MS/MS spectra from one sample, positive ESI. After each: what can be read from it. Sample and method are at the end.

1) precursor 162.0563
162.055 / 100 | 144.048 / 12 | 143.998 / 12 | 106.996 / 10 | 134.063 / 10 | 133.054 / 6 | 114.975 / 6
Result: Ion formula probably C9H8NO2+. A better scan would help confirm this. tR 3.2 min.

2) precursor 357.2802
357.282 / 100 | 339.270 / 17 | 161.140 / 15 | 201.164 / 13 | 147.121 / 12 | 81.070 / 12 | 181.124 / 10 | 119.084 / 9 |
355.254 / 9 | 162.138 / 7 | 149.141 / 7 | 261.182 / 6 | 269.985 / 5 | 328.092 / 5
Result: Ion formula probably C24H37O2+. tR 6.7 min.

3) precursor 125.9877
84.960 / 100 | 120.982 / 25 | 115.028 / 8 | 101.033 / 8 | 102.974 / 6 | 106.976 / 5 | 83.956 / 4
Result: Reads as calcium adduct ion (CaC3H4NO2+). tR 1.6 min.

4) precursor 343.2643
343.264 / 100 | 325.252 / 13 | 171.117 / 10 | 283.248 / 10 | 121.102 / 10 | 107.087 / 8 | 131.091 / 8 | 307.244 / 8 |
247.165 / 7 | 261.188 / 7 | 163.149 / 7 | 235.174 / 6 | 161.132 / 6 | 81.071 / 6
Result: Ion formula probably C23H35O2+. tR 7.0 min.

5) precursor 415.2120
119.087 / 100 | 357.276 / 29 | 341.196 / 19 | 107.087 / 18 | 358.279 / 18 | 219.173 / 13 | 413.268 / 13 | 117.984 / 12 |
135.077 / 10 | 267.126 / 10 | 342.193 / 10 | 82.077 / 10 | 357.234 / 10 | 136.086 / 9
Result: Ion formula probably C24H31O6+. tR 7.0 min.

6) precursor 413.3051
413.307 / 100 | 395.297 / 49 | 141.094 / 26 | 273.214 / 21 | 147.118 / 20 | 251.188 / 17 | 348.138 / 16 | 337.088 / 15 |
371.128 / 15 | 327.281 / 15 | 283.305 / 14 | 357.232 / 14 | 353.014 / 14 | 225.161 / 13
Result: Ion formula probably C27H41O3+. Much of the strong signal is not assigned to this ion. tR 5.6 min.

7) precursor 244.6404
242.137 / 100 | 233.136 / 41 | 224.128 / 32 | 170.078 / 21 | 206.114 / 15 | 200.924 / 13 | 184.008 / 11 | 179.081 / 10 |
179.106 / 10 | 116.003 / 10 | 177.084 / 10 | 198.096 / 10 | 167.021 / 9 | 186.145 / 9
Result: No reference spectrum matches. No formula scored well. tR 6.5 min.

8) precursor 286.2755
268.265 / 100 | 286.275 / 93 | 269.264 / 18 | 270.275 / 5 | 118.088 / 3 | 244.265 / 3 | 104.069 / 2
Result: Ion formula probably C17H36NO2+. A better scan would help confirm this. tR 7.1 min.
Peak formulas, by exact mass: 286.275 C17H36NO2+ precursor; 268.265 C17H34NO+ (H2O lost)

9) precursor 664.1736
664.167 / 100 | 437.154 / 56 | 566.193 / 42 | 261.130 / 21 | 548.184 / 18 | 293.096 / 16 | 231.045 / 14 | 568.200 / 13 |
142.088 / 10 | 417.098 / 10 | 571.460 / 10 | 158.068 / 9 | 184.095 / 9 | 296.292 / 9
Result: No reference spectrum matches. No formula scored well. tR 2.8 min.

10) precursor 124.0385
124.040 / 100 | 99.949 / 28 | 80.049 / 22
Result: Ion formula probably C6H6NO2+. A better scan would help confirm this. tR 5.2 min.

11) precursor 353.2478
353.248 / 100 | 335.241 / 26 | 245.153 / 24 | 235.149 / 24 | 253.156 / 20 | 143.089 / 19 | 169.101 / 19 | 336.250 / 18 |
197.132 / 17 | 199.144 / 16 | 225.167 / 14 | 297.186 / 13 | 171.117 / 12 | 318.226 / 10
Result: Ion formula probably C24H33O2+. tR 6.1 min.

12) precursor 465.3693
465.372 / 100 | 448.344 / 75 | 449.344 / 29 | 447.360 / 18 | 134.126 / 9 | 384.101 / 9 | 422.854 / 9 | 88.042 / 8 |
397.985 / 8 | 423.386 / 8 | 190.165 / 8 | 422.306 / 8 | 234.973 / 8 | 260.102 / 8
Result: Ion formula probably C27H49N2O4+. tR 5.0 min.

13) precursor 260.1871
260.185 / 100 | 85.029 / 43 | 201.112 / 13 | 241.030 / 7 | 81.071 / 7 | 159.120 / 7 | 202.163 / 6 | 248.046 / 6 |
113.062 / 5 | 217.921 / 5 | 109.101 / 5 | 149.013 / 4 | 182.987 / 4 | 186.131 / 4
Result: Ion formula probably C13H26NO4+. tR 3.9 min.
Peak formulas, by exact mass: 260.185 C13H26NO4+ precursor; 201.112 C10H17O4+ (C3H9N lost); 109.101 C8H13+ (C5H13NO4 lost); 85.029 C4H5O2+ (C9H21NO2 lost); 81.071 C6H9+ (C7H17NO4 lost)

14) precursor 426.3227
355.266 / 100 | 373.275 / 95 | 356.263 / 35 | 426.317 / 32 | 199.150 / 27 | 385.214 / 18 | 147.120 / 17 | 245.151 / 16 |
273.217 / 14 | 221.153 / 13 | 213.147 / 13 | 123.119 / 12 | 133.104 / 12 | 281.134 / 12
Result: Tentatively cholic acid, CC(CCC(=O)O)C1CCC2C3C(O)CC4CC(O)CCC4(C)C3CC(O)C12C or a related isomer (C24H40O5, [M+NH4]+). Likely class: Steroids and steroid derivatives. tR 6.6 min.
Peak formulas, by exact mass: 373.275 C24H37O3+ (2 H2O + NH3 lost); 355.266 C24H35O2+ (H9NO3 lost); 221.153 C14H21O2+; 199.150 C15H19+
Ranked candidates for C24H40O5 [M+NH4]+: Muricholic acid, CC(CCC(=O)O)C1CCC2C3C(O)C(O)C4CC(O)CCC4(C)C3CCC12C, p=28%; cholic acid, CC(CCC(=O)O)C1CCC2C3C(O)CC4CC(O)CCC4(C)C3CC(O)C12C, p=7%; 1,3,12-Trihydroxycholan-24-oic acid, CC(CCC(=O)O)C1CCC2C3CCC4CC(O)CC(O)C4(C)C3CC(O)C12C, p=4%; CC(C(=O)O)C(C)C1CCC2C3C(O)CC4CC(O)CCC4(C)C3CC(O)C12C, p=3%; 1beta,3alpha,7alpha-Trihydroxy-5beta-cholan-24-oic Acid, CC(CCC(=O)O)C1CCC2C3C(O)CC4CC(O)CC(O)C4(C)C3CCC12C, p=3%; something else, p=55%

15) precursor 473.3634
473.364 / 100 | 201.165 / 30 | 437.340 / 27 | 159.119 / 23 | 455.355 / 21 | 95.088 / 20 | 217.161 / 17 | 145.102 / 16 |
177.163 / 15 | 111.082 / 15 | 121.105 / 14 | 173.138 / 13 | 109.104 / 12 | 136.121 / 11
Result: Ion formula C30H49O4+; adduct and structure open. tR 6.7 min.

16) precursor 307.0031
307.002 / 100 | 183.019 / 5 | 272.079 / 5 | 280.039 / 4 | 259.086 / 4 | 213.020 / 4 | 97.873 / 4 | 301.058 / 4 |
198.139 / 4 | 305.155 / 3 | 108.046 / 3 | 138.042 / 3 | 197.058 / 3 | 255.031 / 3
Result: Ion formula C10H9ClN4NaO2S+; adduct and structure open. Another ion of the same compound would help confirm this. tR 3.9 min.

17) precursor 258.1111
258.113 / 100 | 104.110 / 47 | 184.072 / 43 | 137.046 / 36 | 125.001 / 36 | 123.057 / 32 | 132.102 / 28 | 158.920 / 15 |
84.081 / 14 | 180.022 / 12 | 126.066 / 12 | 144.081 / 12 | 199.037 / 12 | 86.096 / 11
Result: Ion formula C8H21NO6P+; adduct and structure open. tR 0.4 min.

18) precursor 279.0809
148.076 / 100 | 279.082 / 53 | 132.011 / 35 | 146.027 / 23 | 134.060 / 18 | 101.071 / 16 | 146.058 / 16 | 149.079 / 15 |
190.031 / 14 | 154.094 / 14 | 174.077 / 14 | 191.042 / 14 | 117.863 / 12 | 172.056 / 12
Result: C13H15N2O3S+; most likely C13H14N2O3S as [M+H]+. No structure assigned. A better scan would help confirm this. tR 2.7 min.
Peak formulas, by exact mass: 279.082 C13H15N2O3S+ precursor; 148.076 C9H10NO+ (C4H5NO2S lost); 146.027 C5H8NO2S+ (C8H7NO lost); 134.060 C8H8NO+ (C5H7NO2S lost); 132.011 C4H6NO2S+ (C9H9NO lost); 101.071 C4H9N2O+ (C9H6O2S lost)
Ranked candidates for C13H14N2O3S [M+H]+: O=C(O)C1CSC(Cc2c[nH]c3ccc(O)cc23)N1, p=30%; something else, p=70%

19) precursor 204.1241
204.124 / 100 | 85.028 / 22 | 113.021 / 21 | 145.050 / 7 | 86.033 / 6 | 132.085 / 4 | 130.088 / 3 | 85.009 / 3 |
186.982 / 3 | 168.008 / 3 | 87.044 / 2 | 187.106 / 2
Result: Ion formula C9H18NO4+; adduct and structure open. A better scan would help confirm this. tR 0.4 min.

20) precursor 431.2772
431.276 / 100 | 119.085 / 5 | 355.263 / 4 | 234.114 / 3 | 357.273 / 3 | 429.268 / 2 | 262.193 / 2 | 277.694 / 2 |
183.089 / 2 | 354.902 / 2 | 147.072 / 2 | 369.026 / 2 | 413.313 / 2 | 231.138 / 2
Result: Ion formula probably C24H40NaO5+. tR 6.5 min.

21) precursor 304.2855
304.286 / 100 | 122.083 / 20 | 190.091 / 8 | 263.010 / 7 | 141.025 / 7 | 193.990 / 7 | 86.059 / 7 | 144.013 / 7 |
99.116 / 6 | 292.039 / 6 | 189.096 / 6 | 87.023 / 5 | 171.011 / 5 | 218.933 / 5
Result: Ion formula probably C17H38NO3+. tR 7.0 min.

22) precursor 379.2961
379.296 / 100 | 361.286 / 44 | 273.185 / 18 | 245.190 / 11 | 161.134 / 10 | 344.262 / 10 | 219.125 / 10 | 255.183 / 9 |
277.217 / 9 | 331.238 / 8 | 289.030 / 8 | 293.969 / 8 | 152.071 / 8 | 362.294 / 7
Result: C22H39N2O3+; most likely C22H38N2O3 as [M+H]+. No structure assigned. A better scan would help confirm this. tR 6.0 min.
Peak formulas, by exact mass: 379.296 C22H39N2O3+ precursor; 361.286 C22H37N2O2+ (H2O lost); 344.262 C22H34NO2+ (H2O + NH3 lost); 331.238 C20H31N2O2+ (C2H8O lost); 277.217 C18H29O2+ (C4H10N2O lost); 245.190 C17H25O+ (C5H14N2O2 lost); 161.134 C12H17+; 152.071 C8H10NO2+

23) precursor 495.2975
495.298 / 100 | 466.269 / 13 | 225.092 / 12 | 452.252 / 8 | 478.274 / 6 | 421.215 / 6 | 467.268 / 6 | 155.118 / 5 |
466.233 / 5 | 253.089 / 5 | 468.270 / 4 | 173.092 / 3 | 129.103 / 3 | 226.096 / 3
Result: C28H39N4O4+; most likely C28H38N4O4 as [M+H]+. No structure assigned. A better scan would help confirm this. tR 3.6 min.
Peak formulas, by exact mass: 495.298 C28H39N4O4+ precursor; 478.274 C28H36N3O4+ (NH3 lost); 467.268 C26H35N4O4+ (C2H4 lost); 466.269 C27H36N3O4+ (CH3N lost); 421.215 C25H29N2O4+ (C3H10N2 lost); 253.089 C16H13O3+; 225.092 C15H13O2+; 173.092 C7H13N2O3+; 155.118 C8H15N2O+; 129.103 C6H13N2O+

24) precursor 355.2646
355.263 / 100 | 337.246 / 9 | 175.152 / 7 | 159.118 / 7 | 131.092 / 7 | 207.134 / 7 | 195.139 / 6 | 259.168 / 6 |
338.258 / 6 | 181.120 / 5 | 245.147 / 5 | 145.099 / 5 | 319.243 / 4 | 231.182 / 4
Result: Ion formula probably C24H35O2+. A better scan would help confirm this. tR 6.2 min.

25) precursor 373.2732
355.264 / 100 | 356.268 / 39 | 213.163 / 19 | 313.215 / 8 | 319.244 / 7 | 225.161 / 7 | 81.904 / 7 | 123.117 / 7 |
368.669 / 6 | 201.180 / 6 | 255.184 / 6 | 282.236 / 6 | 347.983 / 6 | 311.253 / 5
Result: C24H37O3+; most likely C24H36O3 as [M+H]+. No structure assigned. tR 5.8 min.
Peak formulas, by exact mass: 355.264 C24H35O2+ (H2O lost); 319.244 C24H31+ (3 H2O lost); 313.215 C21H29O2+ (C3H8O lost); 123.117 C9H15+

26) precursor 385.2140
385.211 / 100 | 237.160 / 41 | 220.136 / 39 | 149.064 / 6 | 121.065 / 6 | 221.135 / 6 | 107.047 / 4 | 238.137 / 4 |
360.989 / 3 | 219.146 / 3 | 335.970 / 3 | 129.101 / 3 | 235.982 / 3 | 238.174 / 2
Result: Ion formula probably C22H29N2O4+. A better scan would help confirm this. tR 4.7 min.
Peak formulas, by exact mass: 385.211 C22H29N2O4+ precursor; 237.160 C13H21N2O2+ (C9H8O2 lost); 221.135 C17H17+ (C5H12N2O4 lost); 121.065 C8H9O+; 107.047 C2H7N2O3+

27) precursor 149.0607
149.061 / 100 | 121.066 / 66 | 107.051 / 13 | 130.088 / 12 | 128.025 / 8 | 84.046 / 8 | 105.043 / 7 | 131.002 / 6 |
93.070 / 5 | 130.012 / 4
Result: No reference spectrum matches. No formula scored well. Mass differences fit CO to 121.066, C2H2O to 107.051. tR 3.8 min.

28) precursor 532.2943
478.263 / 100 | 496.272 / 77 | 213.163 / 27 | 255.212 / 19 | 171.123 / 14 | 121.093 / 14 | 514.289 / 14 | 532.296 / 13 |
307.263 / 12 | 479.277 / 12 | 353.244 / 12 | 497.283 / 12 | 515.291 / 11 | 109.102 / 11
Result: Ion formula probably C26H46NO8S+. tR 5.2 min.
Peak formulas, by exact mass: 532.296 C26H46NO8S+ precursor; 514.289 C26H44NO7S+ (H2O lost); 496.272 C26H42NO6S+ (2 H2O lost); 478.263 C26H40NO5S+ (3 H2O lost); 307.263 C20H35O2+; 255.212 C19H27+; 213.163 C16H21+; 109.102 C8H13+
Ranked candidates for C26H45NO8S [M+H]+: CC(CCC(=O)NCCS(=O)(=O)O)C1CCC2C3C(O)CC4C(O)C(O)CCC4(C)C3CC(O)C12C, p=15%; CC(CC(O)C(=O)NCCS(=O)(=O)O)C1CCC2C3C(O)CC4CC(O)CCC4(C)C3CC(O)C12C, p=12%; CCC12CCC(O)CC1C(O)C(O)C1C3CCC(C(C)CCC(=O)NCCS(=O)(=O)O)C3C(O)CC12, p=11%; CC(CC(O)C(=O)NCCS(=O)(=O)O)C1CC(O)C2C3C(O)CC4CC(O)CCC4(C)C3CCC12C, p=4%; something else, p=58%

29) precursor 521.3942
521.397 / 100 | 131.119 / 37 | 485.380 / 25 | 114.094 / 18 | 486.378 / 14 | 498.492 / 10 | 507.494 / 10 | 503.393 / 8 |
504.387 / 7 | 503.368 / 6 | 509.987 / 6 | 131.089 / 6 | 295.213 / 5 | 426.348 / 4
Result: Ion formula C30H53N2O5+; adduct and structure open. tR 5.7 min.

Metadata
Sample origin: Mus musculus
Acquired on: Bruker impact HD (Q-TOF)
Material: colon
Time: embryonic day 17.5
Study: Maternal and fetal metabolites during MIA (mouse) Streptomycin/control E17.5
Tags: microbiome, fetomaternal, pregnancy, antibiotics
